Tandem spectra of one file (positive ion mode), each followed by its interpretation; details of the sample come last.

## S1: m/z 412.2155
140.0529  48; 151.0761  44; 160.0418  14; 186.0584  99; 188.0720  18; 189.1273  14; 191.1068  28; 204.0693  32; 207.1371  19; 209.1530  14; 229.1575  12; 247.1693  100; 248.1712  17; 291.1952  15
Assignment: Tentative composition C21H34NO5S+. tR 259 s.

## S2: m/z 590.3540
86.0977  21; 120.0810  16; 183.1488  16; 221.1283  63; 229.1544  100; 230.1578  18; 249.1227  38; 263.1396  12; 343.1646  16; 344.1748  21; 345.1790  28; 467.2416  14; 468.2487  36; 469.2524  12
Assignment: Fragments with one fitting formula: 120.0810 C8H10N+. Possible markers: 120.0810 (phenylalanine immonium). No confident formula. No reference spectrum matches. tR 269 s.

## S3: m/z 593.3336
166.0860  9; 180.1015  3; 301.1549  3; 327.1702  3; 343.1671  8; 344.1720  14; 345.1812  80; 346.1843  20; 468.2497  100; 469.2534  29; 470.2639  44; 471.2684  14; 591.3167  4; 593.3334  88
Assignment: [M+H]+ of C33H44N4O6; best candidate, uncertain: Urobilinogen, CCC1=C(C)C(Cc2[nH]c(Cc3[nH]c(CC4NC(=O)C(C)=C4CC)c(C)c3CCC(=O)O)c(CCC(=O)O)c2C)NC1=O. tR 271 s.
Candidates for C33H44N4O6 [M+H]+, with the chance of each: Urobilinogen, CCC1=C(C)C(Cc2[nH]c(Cc3[nH]c(CC4NC(=O)C(C)=C4CC)c(C)c3CCC(=O)O)c(CCC(=O)O)c2C)NC1=O: 0.59; CCC=C(C)C(Cc1[nH]c(C=C2N=C(CC3NC(=O)C(C)=C3CC)C(C)=C2CCC(=O)O)c(CCC(=O)O)c1C)NC=O: 0.04; CCC1=C(C)C(Cc2[nH]c(Cc3[nH]c(CC4NC(=O)C(CC)=C4C)c(C)c3CCC(=O)O)c(CCC(=O)O)c2C)NC1=O: 0.04; something else: 0.33

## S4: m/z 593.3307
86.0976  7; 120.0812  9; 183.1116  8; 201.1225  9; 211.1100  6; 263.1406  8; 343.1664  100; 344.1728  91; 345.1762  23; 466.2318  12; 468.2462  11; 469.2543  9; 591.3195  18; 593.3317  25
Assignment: Likely formula C33H44N4O6 ([M+H]+, ion C33H45N4O6+). Likely class: Tetrapyrroles and derivatives. tR 276 s.
Candidates for C33H44N4O6 [M+H]+, with the chance of each: CCC1=C(C)C(Cc2[nH]c(C=C3N=C(CC4NC(=O)C(C)C4CC)C(C)=C3CCC(=O)O)c(CCC(=O)O)c2C)NC1=O (in silico): 0.16; something else: 0.84

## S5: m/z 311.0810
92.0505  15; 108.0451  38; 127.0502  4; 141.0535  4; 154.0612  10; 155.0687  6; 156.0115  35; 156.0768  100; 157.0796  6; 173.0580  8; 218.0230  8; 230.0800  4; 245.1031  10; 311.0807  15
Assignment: [M+H]+ of C12H14N4O4S, probably Sulfadimethoxine, COc1cc(NS(=O)(=O)c2ccc(N)cc2)nc(OC)n1. Likely class: Benzene and substituted derivatives. tR 287 s.
Candidates for C12H14N4O4S [M+H]+, with the chance of each: Sulfadimethoxine, COc1cc(NS(=O)(=O)c2ccc(N)cc2)nc(OC)n1: 0.79; sulphamoprine, COc1cc(OC)nc(NS(=O)(=O)c2ccc(N)cc2)n1: 0.09; Sulfadoxine, COc1ncnc(NS(=O)(=O)c2ccc(N)cc2)c1OC: 0.05; something else: 0.07

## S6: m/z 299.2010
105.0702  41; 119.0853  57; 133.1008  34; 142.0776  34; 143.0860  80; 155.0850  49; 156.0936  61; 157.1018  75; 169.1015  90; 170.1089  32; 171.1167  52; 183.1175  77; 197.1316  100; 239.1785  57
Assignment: Composition C20H27O2+; not identified further. tR 314 s.

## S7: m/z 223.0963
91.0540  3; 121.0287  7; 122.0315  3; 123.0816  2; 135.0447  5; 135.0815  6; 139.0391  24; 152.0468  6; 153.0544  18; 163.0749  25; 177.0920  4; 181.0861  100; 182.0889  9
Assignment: Precursor loses C2H2O to 181.0861, C2H4O2 to 163.0749. Composition C12H15O4+; not identified further. tR 315 s.
Candidates for C12H16O5 [M+H-H2O]+, with the chance of each: CMPF, CCCc1oc(CCC(=O)O)c(C(=O)O)c1C: 0.30; something else: 0.70

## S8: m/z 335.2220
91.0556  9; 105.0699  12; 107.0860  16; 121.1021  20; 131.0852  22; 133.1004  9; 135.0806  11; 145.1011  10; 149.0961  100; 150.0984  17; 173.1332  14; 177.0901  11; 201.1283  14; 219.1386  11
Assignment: Likely formula C20H30O4 ([M+H]+, ion C20H31O4+). tR 317 s.

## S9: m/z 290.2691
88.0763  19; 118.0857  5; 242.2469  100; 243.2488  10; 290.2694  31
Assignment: Tentative composition C16H36NO3+. The call may need more than this one scan. tR 323 s.

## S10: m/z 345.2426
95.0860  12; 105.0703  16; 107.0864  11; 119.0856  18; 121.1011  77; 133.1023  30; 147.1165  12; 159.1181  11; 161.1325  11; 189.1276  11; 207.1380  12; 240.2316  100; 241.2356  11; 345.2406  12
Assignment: Composition C22H33O3+; not identified further. tR 328 s.

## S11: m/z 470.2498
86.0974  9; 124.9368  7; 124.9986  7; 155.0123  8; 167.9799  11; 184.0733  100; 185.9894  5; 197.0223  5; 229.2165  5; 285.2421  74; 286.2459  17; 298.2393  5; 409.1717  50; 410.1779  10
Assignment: Tentative composition C20H41NO9P+. A better scan would help confirm this. tR 357 s.

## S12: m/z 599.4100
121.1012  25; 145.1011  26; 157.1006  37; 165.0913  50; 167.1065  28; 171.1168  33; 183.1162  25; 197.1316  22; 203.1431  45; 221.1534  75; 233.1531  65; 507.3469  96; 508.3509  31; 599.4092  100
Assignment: Tentative composition C40H55O4+. tR 358 s.

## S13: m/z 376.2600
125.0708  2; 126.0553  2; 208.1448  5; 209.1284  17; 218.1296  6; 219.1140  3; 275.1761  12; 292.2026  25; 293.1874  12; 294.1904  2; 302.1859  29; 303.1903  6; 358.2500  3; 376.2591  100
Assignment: Composition C21H34N3O3+; not identified further. Likely class: Benzene and substituted derivatives. tR 363 s.

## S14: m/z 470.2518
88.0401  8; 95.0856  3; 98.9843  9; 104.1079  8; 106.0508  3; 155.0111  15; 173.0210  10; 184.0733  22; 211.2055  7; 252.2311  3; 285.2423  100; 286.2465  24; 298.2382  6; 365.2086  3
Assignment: Likely the lipid LPS 14:0 (C20H40NO9P, [M+H]+). tR 364 s.

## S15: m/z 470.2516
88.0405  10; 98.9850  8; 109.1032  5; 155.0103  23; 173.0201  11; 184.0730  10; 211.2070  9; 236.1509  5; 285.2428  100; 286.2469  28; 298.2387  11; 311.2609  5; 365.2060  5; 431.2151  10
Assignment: Likely the lipid LPS 14:0 (C20H40NO9P, [M+H]+). tR 366 s.

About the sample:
Source: Kyphosus hawaiiensis
MS platform: maXis
Preparation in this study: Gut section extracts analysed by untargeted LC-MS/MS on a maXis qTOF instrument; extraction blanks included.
Material: hindgut
Treatment: Sargassum diet
Setting: farmed
Data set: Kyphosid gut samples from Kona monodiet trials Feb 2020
Tags: fish, seaweed, digestion, metabolomics
Repository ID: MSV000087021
